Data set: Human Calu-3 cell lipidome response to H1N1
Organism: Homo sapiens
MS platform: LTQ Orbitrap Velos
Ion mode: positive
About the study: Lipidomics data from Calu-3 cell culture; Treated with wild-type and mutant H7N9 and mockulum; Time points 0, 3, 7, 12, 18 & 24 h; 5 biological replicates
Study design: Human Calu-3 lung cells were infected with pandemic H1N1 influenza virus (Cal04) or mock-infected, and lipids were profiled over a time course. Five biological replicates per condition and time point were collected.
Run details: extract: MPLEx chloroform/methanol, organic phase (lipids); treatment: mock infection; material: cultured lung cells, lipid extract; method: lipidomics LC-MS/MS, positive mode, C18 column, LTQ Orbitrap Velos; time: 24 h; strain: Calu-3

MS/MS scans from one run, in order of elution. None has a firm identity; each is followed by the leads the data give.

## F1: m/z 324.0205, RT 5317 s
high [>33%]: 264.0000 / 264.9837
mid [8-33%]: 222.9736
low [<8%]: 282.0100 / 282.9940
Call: Likely inorganic or metal-containing ion. This scan alone may not settle the call. Confidence 0.72.

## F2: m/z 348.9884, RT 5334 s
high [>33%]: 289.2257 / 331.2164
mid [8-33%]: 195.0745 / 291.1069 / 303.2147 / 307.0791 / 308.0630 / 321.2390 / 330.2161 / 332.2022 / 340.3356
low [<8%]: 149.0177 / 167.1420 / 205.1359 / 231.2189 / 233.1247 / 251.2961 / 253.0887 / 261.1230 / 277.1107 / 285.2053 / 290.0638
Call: Likely inorganic or metal-containing ion. This scan alone may not settle the call. Confidence 0.78.

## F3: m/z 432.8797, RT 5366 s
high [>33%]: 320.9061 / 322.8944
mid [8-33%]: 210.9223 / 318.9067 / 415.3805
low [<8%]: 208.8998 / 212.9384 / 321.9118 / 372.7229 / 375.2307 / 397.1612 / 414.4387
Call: Likely inorganic or metal-containing ion. This scan alone may not settle the call. Confidence 0.77.

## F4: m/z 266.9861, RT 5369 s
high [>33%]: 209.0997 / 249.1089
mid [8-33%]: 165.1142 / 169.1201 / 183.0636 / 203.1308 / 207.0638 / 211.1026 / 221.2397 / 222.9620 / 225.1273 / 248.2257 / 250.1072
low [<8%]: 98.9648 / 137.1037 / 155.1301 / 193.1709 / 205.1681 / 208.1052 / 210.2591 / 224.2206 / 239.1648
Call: Likely inorganic or metal-containing ion. This scan alone may not settle the call. Confidence 0.78.

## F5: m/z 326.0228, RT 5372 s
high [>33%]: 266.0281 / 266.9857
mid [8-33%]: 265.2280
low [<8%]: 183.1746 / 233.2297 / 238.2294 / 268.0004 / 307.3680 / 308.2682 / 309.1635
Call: Likely inorganic or metal-containing ion. This scan alone may not settle the call. Confidence 0.78.

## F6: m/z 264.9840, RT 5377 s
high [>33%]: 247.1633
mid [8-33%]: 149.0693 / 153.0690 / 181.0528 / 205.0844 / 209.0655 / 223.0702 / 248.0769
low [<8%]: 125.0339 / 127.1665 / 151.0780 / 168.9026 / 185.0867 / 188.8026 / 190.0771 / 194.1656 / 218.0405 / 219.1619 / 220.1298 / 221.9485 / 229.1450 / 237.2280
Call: Likely inorganic or metal-containing ion. This scan alone may not settle the call. Confidence 0.78.

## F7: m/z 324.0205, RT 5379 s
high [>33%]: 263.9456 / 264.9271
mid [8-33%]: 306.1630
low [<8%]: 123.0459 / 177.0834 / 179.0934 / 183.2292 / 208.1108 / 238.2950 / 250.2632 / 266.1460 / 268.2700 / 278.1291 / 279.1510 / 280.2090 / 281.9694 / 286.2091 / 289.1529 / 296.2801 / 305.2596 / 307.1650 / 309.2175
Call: Likely inorganic or metal-containing ion. This scan alone may not settle the call. Confidence 0.72.

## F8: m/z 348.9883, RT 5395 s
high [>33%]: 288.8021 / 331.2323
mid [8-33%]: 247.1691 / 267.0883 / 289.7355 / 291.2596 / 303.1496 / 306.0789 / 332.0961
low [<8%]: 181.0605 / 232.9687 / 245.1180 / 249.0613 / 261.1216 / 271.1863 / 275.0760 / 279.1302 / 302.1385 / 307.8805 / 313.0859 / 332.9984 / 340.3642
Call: Likely inorganic or metal-containing ion. This scan alone may not settle the call. Confidence 0.78.
